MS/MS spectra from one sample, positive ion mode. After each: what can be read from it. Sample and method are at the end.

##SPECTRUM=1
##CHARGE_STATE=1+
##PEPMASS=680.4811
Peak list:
- 119.0859 | 1.5
- 147.1167 | 2.4
- 172.1335 | 1.8
- 327.0789 | 18.5 (C18H16O4P+)
- 361.2589 | 1.4
- 383.1408 | 35.6 (C22H24O4P+)
- 439.2036 | 58.9 (C26H32O4P+)
- 456.7724 | 1.3
- 495.2662 | 100.0 (C30H40O4P+ loss of C12H27N)
- 551.2442 | 2.6
- 551.3288 | 47.2 (C34H48O4P+ loss of C8H19N)
- 607.3922 | 46.3 (C38H56O4P+ loss of C4H11N)
- 617.8309 | 1.4
- 663.4542 | 24.6 (C42H64O4P+ loss of NH3)
Assignment: Likely Tris(2,4-di-tert-butylphenyl)phosphate, CC(C)(C)c1ccc(OP(=O)(Oc2ccc(C(C)(C)C)cc2C(C)(C)C)Oc2ccc(C(C)(C)C)cc2C(C)(C)C)c(C(C)(C)C)c1 (C42H63O4P, [M+NH4]+). Likely class: Organic phosphoric acids and derivatives. tR 11.9 min.
Possible structures for C42H63O4P [M+NH4]+ (probability): Tris(2,4-di-tert-butylphenyl)phosphate, CC(C)(C)c1ccc(OP(=O)(Oc2ccc(C(C)(C)C)cc2C(C)(C)C)Oc2ccc(C(C)(C)C)cc2C(C)(C)C)c(C(C)(C)C)c1: 84%; none of these: 16%

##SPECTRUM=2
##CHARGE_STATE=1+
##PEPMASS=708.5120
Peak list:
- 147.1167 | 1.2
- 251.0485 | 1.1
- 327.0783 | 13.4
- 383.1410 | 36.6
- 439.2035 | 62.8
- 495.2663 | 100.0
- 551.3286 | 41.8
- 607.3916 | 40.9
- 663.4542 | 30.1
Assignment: Precursor loses C2H7N to 663.4542. Formula candidates: C44H71NO4P+, score 0.16. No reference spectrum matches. tR 11.9 min.

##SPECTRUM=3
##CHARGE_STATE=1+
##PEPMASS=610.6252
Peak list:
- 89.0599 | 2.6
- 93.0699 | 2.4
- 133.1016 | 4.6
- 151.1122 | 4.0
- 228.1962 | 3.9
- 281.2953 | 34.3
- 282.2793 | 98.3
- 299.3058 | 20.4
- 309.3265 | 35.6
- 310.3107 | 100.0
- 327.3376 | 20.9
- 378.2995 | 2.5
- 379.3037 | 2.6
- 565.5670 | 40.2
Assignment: Precursor loses C2H7N to 565.5670. Formula candidates: C38H80N3O2+, score 0.52. Assuming C38H80N3O2+: assigned ions: 565.5670 C36H73N2O2+, 327.3376 C20H43N2O+, 310.3107 C20H40NO+, 309.3265 C20H41N2+, 299.3058 C18H39N2O+, 282.2793 C18H36NO+, 281.2953 C18H37N2+, 151.1122 C10H15O+, 133.1016 C10H13+. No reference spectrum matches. tR 11.9 min.

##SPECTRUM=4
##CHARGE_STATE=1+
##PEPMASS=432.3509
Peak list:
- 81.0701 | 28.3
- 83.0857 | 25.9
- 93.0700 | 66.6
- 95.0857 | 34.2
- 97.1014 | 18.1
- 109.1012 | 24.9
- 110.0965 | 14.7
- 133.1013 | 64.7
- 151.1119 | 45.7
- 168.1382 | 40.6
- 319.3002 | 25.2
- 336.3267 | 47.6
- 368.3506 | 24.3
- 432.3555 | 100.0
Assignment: Formula candidates: C24H50NO3S+, score 0.71. Top candidate: [M+H]+ of C24H49NO3S. Assuming C24H50NO3S+: assigned ions: 336.3267 C22H42NO+, 319.3002 C22H39O+, 168.1382 C10H18NO+, 151.1119 C10H15O+, 133.1013 C10H13+, 110.0965 C7H12N+, 109.1012 C8H13+, 97.1014 C7H13+, 95.0857 C7H11+, 93.0700 C7H9+, 83.0857 C6H11+, 81.0701 C6H9+. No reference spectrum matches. tR 11.9 min.

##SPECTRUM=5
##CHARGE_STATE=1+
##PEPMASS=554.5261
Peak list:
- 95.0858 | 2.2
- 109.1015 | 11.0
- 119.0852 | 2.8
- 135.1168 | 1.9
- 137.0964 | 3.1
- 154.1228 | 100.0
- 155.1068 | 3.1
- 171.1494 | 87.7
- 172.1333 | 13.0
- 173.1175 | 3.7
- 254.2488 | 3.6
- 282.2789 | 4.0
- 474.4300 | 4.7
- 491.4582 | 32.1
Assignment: By mass alone: 172.1333 C9H18NO2+, 171.1494 C9H19N2O+, 154.1228 C9H16NO+, 109.1015 C8H13+. Formula candidates: C33H68N3O3+, score 0.21. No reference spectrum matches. tR 12.0 min.

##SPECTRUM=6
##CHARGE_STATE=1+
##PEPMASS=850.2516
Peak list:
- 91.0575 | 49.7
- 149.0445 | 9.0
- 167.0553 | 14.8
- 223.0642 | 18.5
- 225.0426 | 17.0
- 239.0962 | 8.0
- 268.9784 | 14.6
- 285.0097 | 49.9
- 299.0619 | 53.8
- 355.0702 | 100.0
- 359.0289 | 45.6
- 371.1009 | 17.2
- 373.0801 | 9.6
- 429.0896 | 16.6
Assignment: Reads as siloxane background ion. tR 12.0 min.

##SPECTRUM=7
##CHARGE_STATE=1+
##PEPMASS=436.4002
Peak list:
- 85.1014 | 100.0 (C6H13+)
- 89.0598 | 45.5
- 101.0599 | 17.0 (C5H9O2+)
- 111.0440 | 40.6 (C6H7O2+)
- 117.0912 | 26.3 (C6H13O2+)
- 129.0545 | 45.9 (C6H9O3+)
- 133.0860 | 21.8
- 147.0654 | 38.9 (C6H11O4+)
- 172.1690 | 23.3 (C10H22NO+)
- 195.1227 | 25.0 (C8H19O5+)
- 201.1123 | 77.5
- 285.2797 | 20.1
- 419.3724 | 36.3 (C24H51O5+ loss of NH3)
- 436.4026 | 23.7 (C24H54NO5+ precursor)
Assignment: Best ion formula, uncertain: C24H54NO5+. tR 12.0 min.

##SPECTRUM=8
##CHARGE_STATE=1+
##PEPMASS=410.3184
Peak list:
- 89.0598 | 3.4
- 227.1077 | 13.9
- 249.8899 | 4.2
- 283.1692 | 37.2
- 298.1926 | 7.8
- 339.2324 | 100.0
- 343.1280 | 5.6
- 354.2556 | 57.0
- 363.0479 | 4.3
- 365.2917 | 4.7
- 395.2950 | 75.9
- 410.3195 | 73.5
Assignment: Precursor loses C4H8 to 354.2556. Formula candidates: C24H45NO2P+, score 0.12. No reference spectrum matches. tR 12.1 min.

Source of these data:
Source given for the study: environmental samples
MS platform: Q Exactive
Study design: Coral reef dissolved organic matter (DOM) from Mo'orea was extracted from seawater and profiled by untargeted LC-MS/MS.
Method: Q Exactive LC-MS/MS, PPL extract
Material: seawater DOM (PPL extract)
Setting: coral reef, Mo'orea
Dataset: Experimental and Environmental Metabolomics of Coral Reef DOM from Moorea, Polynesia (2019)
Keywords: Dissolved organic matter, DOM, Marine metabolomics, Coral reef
